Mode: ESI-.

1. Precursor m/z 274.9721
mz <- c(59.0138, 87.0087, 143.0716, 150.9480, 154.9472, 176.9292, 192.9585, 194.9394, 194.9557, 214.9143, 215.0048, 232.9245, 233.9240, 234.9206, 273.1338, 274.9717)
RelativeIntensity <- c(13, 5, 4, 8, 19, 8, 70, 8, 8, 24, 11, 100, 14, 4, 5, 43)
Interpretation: Likely inorganic or metal-containing ion. Retention 10.8 min. Collision energy 30.

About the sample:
Organism or sample type: Homo sapiens
Instrument: Thermo Q Exactive Orbitrap
This injection: clinical group: healthy control; material: blood serum; treatment: placebo; chromatography: Reversed phase; ACQUITY UPLC BEH C18 (50 x 2.1 mm, 1.7 µm); sample source: Blood serum
Project: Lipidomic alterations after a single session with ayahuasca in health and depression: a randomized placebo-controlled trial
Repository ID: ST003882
